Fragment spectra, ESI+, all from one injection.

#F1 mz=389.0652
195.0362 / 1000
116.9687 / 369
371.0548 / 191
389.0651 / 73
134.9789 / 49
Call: The ion at 195.0362 would be the monomer if this is a proton-bound dimer. Neutral losses: H2O to 371.0548. Formula: undetermined. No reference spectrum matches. RT 776 s.

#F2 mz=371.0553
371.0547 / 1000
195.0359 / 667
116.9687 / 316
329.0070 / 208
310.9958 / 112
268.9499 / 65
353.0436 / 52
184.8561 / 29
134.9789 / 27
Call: Likely metal adduct ion. This scan alone may not settle the call. RT 775 s.

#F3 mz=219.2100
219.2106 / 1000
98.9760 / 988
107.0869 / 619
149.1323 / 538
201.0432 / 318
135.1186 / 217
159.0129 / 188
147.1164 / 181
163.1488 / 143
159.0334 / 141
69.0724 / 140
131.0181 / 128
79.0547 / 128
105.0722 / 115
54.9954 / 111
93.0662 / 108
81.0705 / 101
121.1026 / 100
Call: Neutral losses: C4H8 to 163.1488. Low-mass fragments fit 163.1488 C12H19+, 149.1323 C11H17+, 147.1164 C11H15+, 81.0705 C6H9+, 79.0547 C6H7+. Formula: undetermined. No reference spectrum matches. RT 656 s.

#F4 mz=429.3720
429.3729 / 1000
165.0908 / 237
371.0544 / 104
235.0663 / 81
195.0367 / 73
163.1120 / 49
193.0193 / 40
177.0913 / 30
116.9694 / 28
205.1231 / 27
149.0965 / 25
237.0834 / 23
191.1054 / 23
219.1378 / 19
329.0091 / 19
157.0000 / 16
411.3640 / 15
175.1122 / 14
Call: C29H49O2+; most likely C29H48O2 as [M+H]+. No structure assigned. RT 719 s.
Candidates for C29H48O2 [M+H]+, with the chance of each: Cc1c(C)c2c(c(C)c1O)CCC(C)(C=CCC(C)CCCC(C)CCCC(C)C)O2, p=0.25; C=C(C)C(CCC(C)CCCC(C)C)CCC1(C)CCc2c(C)c(O)c(C)c(C)c2O1, p=0.03; something else, p=0.72
Fragment ions: 149.0965 = C10H13O+; 163.1120 = C11H15O+; 165.0908 = C10H13O2+; 175.1122 = C12H15O+; 177.0913 = C11H13O2+; 205.1231 = C13H17O2+; 219.1378 = C14H19O2+; 411.3640 = C29H47O+ loss of H2O; 429.3729 = C29H49O2+ precursor

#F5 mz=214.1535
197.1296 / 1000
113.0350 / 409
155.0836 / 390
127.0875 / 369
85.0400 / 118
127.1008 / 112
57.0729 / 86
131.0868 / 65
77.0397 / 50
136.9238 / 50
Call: Low-mass fragments fit 85.0400 C3H5N2O+. Formula: undetermined. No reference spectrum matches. RT 789 s.

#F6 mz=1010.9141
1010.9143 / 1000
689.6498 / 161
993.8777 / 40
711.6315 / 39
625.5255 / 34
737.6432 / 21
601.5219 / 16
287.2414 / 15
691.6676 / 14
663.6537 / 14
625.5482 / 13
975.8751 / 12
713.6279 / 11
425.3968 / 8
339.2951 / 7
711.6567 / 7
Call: Ion formula C65H120NO6+; adduct and structure open. This scan alone may not settle the call. RT 678 s.
Fragment ions: 425.3968 = C27H53O3+; 601.5219 = C39H69O4+; 711.6315 = C47H83O4+; 737.6432 = C49H85O4+; 975.8751 = C65H115O5+ loss of H2O + NH3; 1010.9143 = C65H120NO6+ precursor

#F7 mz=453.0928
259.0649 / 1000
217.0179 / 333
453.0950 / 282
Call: Tentative formulas, best first: C17H22N2NaO9S+ (87% of fragment height). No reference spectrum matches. RT 697 s.

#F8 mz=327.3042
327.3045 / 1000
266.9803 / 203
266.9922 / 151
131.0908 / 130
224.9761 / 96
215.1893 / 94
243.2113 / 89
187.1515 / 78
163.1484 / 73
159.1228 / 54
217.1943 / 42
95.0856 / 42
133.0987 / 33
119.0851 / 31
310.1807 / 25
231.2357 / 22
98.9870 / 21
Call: Low-mass fragments fit 163.1484 C12H19+, 119.0851 C9H11+, 95.0856 C7H11+. Formula: undetermined. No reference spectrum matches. RT 656 s.

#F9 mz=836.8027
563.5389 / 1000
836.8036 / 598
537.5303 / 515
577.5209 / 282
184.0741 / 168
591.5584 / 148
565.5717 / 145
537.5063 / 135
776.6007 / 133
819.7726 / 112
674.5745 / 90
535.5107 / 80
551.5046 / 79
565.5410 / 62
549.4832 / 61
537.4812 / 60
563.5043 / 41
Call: Ion formula probably C53H106NO5+. This scan alone may not settle the call. RT 658 s.

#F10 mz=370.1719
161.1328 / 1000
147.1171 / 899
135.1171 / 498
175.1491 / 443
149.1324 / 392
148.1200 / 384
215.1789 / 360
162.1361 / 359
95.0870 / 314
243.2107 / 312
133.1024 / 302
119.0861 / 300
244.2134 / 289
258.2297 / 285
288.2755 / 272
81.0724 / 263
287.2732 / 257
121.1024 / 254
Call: Low-mass fragments fit 161.1328 C12H17+, 149.1324 C11H17+, 147.1171 C11H15+, 135.1171 C10H15+, 133.1024 C10H13+, 121.1024 C9H13+, 119.0861 C9H11+. Formula: undetermined. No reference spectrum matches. RT 657 s.

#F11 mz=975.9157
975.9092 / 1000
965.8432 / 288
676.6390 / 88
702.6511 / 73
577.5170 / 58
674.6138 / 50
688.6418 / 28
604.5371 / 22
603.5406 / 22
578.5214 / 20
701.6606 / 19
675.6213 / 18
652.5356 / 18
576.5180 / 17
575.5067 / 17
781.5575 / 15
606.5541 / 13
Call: Ion formula probably C62H120NO6+. What was isolated is the M+1 isotope of that ion. RT 678 s.

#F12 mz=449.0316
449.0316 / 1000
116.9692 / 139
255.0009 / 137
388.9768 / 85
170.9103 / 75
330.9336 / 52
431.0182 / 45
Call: Likely inorganic or metal-containing ion. RT 784 s.

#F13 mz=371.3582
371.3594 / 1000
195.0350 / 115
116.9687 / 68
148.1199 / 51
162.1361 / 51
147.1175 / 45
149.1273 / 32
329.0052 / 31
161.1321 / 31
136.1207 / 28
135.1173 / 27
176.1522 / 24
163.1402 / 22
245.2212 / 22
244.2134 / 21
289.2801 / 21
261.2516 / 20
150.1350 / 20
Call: Low-mass fragments fit 161.1321 C12H17+, 147.1175 C11H15+, 135.1173 C10H15+. Formula: undetermined. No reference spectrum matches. RT 657 s.

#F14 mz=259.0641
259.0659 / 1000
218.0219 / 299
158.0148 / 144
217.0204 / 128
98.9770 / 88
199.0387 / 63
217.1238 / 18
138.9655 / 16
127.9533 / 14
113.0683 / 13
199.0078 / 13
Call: Reads as iron adduct ion (FeC13H17NO+). RT 684 s.

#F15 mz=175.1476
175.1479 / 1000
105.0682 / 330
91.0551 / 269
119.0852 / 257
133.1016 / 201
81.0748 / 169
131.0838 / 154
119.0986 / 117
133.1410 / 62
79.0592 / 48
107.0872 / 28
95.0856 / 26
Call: Ion formula C13H19+; adduct and structure open. This scan alone may not settle the call. RT 656 s.

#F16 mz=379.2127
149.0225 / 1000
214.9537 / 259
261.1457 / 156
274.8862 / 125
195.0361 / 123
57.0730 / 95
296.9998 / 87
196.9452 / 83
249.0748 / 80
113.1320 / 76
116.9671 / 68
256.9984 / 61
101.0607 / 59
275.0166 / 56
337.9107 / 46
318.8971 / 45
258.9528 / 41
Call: Ion formula probably C21H31O6+. Class: Benzene and substituted derivatives. RT 802 s.
Fragment ions: 101.0607 = C5H9O2+; 113.1320 = C8H17+; 149.0225 = C8H5O3+; 249.0748 = C13H13O5+ loss of C8H18O

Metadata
Species named by the depositors: Homo sapiens/Rattus norvegicus
This injection: method: QTOF positive mode
Project: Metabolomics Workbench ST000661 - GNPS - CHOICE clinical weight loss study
Tags: Metabolomics Workbench, ST000661, MS analysis
